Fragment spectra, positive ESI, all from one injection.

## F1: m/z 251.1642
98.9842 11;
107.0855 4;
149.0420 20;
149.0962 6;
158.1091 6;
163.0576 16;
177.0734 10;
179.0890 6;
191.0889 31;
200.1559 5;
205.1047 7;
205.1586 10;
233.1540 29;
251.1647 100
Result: Tentative composition C15H23O3+. Eluted at 9.6 min.

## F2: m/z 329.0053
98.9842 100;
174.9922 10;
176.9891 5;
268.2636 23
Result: Tentative composition C9H19Cl3O4P+. What was isolated is the M+2 isotope of that ion. Eluted at 9.5 min.

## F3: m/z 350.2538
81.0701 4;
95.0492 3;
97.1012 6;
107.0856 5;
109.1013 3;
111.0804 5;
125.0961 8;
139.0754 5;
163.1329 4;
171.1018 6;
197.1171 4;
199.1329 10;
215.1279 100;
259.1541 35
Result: The ion is C17H36NO6+. Some main peaks are unassigned, so the spectrum may be mixed. Eluted at 9.5 min.

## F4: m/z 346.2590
81.0700 8 C6H9+;
91.0542 7 C7H7+;
93.0699 6 C7H9+;
95.0855 11 C7H11+;
105.0699 21 C8H9+;
111.1168 5 C8H15+;
121.1012 50;
133.0648 46 C9H9O+;
135.0804 90 C9H11O+;
139.1117 56 C9H15O+;
151.0754 25 C9H11O2+;
157.1223 100 C9H17O2+;
211.2056 16 C14H27O+;
311.1674 62
Result: Tentative composition C18H36NO5+. Eluted at 9.5 min.

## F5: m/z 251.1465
98.9842 47;
99.0441 11;
123.0804 6;
149.0420 9 C9H9S+;
163.0577 30 C10H11S+;
164.0655 7 C10H12S+•;
177.0734 26 C11H13S+;
179.0890 13 C11H15S+;
191.0890 34 C12H15S+;
200.1559 22 C15H20+•;
204.0968 11 C13H16S+•;
205.1046 30 C13H17S+;
233.1540 8;
251.1460 100 precursor
Result: Tentative composition C15H23OS+. This scan alone may not settle the call. Eluted at 9.5 min.

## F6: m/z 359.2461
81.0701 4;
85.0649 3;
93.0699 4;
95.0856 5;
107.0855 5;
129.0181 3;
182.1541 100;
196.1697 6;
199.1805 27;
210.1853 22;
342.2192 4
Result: Tentative formulas, best first: C19H36ClN2O2+ (score 0.11, explains 94%). Low-mass fragments fit 95.0856 C7H11+. Eluted at 9.5 min.

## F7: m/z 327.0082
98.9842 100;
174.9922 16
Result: Tentative composition C9H19Cl3O4P+. Eluted at 9.5 min.
Structure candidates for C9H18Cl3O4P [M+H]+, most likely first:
- Tris(2-chloropropyl) phosphate, CC(Cl)COP(=O)(OCC(C)Cl)OCC(C)Cl, p=39%
- Tris(1-chloro-2-propyl)phosphate, CC(CCl)OP(=O)(OC(C)CCl)OC(C)CCl, p=17%
- bis(1-chloropropan-2-yl) 2-chloropropyl phosphate, CC(Cl)COP(=O)(OC(C)CCl)OC(C)CCl, p=6%
- 1-chloropropan-2-yl bis(2-chloropropyl) phosphate, CC(Cl)COP(=O)(OCC(C)Cl)OC(C)CCl, p=4%
- Tris(3-chloropropyl) phosphate, O=P(OCCCCl)(OCCCCl)OCCCCl, p=4%
- none of these, p=30%

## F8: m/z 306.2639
81.0701 11 C6H9+;
93.0700 7 C7H9+;
95.0856 67 C7H11+;
96.0889 33;
99.0442 8 C5H7O2+;
107.0857 7 C8H11+;
109.1012 13 C8H13+;
127.0754 10 C7H11O2+;
135.0807 7 C9H11O+;
145.1224 100 C8H17O2+;
163.1333 8 C8H19O3+;
268.2998 7;
288.2037 20;
289.1833 11
Result: Tentative composition C16H36NO4+. This scan alone may not settle the call. Eluted at 9.5 min.

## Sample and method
Source given for the study: environmental samples
MS platform: Q Exactive
Study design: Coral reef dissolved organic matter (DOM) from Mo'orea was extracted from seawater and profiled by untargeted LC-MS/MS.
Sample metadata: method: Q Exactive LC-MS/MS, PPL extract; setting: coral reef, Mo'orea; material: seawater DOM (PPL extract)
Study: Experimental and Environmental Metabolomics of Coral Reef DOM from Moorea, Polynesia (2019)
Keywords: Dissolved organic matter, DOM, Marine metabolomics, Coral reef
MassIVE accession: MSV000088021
